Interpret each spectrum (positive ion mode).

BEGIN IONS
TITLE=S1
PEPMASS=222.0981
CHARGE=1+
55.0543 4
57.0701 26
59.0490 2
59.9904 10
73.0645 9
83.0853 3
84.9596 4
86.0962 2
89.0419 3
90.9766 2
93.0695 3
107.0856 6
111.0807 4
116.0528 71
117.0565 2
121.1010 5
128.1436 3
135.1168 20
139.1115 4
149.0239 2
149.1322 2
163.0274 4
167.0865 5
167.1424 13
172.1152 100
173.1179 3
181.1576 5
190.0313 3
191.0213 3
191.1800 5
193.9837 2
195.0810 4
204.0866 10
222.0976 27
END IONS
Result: Tentatively hydroxy N,N-dibutylcarbamodithioate, CCCCN(CCCC)C(=S)SO (C9H19NOS2, [M+H]+). Class: Organonitrogen compounds. Retention 13.5 min.
Peak formulas, by exact mass: 55.0543 C4H7+; 57.0701 C4H9+; 59.9904 CH2NS+; 73.0645 C4H9O+; 107.0856 C8H11+; 116.0528 C5H10NS+; 121.1010 C9H13+; 139.1115 C9H15O+ loss of H5NS2; 172.1152 C9H18NS+ loss of H2OS; 204.0866 C9H18NS2+ loss of H2O; 222.0976 C9H20NOS2+ (precursor)
Structure candidates for C9H19NOS2 [M+H]+, most likely first: hydroxy N,N-dibutylcarbamodithioate, CCCCN(CCCC)C(=S)SO: 56%; other: 44%

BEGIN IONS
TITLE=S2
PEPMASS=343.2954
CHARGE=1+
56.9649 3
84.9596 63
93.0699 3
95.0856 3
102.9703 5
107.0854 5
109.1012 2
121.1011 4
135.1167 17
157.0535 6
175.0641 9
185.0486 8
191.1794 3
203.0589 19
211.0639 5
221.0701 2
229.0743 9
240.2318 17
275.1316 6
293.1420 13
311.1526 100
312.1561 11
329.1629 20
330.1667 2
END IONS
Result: Ion formula C19H39N2O3+; adduct and structure open. This ion alone may not settle the call. Much of the strong signal is not assigned to this ion. Retention 13.5 min.

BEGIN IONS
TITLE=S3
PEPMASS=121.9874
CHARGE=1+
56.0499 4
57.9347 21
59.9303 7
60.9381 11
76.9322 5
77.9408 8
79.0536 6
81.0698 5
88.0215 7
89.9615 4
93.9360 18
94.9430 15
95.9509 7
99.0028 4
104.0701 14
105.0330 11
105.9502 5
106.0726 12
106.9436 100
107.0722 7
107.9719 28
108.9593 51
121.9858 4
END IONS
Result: Likely inorganic or metal-containing ion. Retention 13.5 min.

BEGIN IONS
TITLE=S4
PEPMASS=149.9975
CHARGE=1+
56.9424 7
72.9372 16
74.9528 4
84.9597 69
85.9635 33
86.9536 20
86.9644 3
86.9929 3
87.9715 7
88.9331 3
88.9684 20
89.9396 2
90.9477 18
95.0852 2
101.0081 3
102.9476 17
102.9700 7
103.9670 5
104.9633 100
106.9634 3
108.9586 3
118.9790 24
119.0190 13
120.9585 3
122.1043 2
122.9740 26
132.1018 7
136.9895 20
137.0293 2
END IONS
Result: Likely inorganic or metal-containing ion. Retention 13.5 min.

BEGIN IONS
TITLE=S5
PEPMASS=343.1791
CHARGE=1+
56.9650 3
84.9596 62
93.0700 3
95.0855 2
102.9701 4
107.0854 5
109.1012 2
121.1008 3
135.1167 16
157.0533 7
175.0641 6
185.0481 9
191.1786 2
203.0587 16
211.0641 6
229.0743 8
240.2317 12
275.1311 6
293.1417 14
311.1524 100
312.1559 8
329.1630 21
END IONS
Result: Neutral losses: CH4O to 311.1524. Retention 13.5 min.

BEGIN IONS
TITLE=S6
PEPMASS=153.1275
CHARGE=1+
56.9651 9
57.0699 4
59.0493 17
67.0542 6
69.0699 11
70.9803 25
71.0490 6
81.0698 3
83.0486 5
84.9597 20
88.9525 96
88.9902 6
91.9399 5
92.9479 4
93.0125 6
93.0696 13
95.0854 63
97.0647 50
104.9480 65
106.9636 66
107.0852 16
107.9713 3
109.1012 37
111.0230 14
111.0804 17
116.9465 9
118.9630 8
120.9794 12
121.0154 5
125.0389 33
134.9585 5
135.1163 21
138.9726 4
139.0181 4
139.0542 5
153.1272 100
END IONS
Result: Ion C10H17O+, likely [M+H]+ of C10H16O; structure open. Retention 13.5 min.

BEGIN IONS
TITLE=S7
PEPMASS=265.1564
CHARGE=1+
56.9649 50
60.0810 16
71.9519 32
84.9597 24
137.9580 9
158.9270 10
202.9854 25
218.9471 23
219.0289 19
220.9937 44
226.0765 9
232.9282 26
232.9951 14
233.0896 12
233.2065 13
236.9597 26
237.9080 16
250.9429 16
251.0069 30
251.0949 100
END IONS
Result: Tentative composition C14H26KO2+. This ion alone may not settle the call. Retention 13.5 min.

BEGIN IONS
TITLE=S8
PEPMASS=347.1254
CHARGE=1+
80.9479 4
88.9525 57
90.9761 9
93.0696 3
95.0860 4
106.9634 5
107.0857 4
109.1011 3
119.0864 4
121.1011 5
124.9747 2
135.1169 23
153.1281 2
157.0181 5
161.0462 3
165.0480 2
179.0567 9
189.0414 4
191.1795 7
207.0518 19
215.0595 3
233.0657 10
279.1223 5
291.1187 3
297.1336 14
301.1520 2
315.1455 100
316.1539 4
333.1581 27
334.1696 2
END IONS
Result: Unknown. Retention 13.5 min.

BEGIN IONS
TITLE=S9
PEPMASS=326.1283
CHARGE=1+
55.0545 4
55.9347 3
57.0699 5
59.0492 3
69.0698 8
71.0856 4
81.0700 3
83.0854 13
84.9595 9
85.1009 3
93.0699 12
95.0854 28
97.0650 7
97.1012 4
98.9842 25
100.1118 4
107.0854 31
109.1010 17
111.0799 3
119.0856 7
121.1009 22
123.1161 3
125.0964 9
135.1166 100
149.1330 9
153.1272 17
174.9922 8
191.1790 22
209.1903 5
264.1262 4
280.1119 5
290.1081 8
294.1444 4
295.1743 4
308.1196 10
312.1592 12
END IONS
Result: No confident match or formula. Retention 13.5 min.

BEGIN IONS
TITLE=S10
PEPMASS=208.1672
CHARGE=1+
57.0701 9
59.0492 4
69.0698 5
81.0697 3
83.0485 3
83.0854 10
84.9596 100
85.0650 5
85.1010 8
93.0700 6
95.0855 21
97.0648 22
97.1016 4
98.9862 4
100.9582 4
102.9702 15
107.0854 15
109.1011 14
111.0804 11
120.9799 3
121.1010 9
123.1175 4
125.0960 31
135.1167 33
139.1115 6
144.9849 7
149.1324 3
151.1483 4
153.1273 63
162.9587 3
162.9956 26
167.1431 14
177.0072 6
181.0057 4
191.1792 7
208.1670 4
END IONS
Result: Ion C11H23NNaO+, likely [M+Na]+ of C11H23NO; structure open. This ion alone may not settle the call. Retention 13.5 min.
Peak formulas, by exact mass: 57.0701 C4H9+; 59.0492 C3H7O+; 69.0698 C5H9+; 83.0854 C6H11+; 85.0650 C5H9O+; 85.1010 C6H13+; 93.0700 C7H9+; 95.0855 C7H11+; 97.0648 C6H9O+; 107.0854 C8H11+; 109.1011 C8H13+ loss of C3H10NNaO; 111.0804 C7H11O+ loss of C4H12NNa; 121.1010 C9H13+ loss of C2H10NNaO; 125.0960 C8H13O+ loss of C3H10NNa; 135.1167 C10H15+ loss of CH8NNaO; 139.1115 C9H15O+ loss of C2H8NNa; 151.1483 C11H19+ loss of H4NNaO; 153.1273 C10H17O+ loss of CH6NNa; 167.1431 C11H19O+ loss of H4NNa; 208.1670 C11H23NNaO+ (precursor)

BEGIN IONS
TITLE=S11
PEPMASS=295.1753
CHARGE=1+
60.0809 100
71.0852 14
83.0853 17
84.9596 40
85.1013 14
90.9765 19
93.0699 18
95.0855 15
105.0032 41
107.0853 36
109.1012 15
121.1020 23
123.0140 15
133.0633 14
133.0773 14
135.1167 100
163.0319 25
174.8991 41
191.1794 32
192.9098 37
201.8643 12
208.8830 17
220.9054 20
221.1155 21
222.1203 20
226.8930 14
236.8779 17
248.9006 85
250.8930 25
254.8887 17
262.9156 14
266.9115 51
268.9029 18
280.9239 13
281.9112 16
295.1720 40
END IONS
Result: No annotation. Retention 13.5 min.

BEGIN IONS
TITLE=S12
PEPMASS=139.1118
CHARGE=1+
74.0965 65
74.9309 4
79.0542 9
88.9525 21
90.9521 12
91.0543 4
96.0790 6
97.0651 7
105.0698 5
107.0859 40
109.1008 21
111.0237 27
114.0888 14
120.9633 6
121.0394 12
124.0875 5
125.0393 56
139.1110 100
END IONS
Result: Tentative composition C9H15O+. Retention 13.5 min.

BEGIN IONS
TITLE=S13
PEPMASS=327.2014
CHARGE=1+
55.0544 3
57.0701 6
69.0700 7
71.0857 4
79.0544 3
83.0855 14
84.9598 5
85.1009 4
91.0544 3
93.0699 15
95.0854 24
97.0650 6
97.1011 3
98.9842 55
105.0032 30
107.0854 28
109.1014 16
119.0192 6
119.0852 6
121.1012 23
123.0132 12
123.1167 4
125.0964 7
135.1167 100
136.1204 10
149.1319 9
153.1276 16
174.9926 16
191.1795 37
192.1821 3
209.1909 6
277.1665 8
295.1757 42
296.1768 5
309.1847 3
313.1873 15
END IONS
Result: Neutral losses: CH4O to 295.1757. Retention 13.5 min.

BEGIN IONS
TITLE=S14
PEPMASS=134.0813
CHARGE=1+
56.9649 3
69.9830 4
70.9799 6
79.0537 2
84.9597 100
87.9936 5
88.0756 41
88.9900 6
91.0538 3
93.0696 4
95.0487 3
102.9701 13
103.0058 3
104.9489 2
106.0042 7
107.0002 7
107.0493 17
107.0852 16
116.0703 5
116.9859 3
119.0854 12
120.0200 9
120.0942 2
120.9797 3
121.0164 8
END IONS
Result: Ion C5H12NO3+, likely [M+H]+ of C5H11NO3; structure open. Much of the strong signal is not assigned to this ion. Retention 13.5 min.

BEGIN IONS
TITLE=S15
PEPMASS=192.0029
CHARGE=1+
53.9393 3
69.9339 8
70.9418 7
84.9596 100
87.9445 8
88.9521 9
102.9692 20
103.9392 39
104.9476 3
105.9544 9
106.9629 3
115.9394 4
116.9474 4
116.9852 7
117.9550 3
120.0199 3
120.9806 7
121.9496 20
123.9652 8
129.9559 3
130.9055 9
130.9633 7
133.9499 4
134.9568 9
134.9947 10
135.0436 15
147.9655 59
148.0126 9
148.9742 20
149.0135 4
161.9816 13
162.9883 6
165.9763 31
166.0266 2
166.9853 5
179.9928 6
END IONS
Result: Likely inorganic or metal-containing ion. Retention 13.5 min.

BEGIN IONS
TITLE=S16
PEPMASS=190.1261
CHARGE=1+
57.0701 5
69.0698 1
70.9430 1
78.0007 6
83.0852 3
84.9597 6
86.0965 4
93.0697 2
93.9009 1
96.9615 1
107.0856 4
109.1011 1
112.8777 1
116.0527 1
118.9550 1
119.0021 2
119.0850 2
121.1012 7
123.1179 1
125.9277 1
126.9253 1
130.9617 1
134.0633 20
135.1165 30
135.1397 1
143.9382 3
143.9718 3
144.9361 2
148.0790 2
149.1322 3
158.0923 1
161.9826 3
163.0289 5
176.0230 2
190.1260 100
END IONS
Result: Tentative composition C9H20NOS+. Retention 13.5 min.
Peak formulas, by exact mass: 57.0701 C4H9+; 78.0007 CH4NOS+; 83.0852 C6H11+; 86.0965 C5H12N+; 93.0697 C7H9+ loss of C2H11NOS; 107.0856 C8H11+ loss of CH9NOS; 121.1012 C9H13+ loss of H7NOS; 134.0633 C5H12NOS+ loss of C4H8; 148.0790 C6H14NOS+ loss of C3H6; 190.1260 C9H20NOS+ (precursor)

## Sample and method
Study organism: Mus musculus
Mass spectrometer: Q Exactive HF
Study: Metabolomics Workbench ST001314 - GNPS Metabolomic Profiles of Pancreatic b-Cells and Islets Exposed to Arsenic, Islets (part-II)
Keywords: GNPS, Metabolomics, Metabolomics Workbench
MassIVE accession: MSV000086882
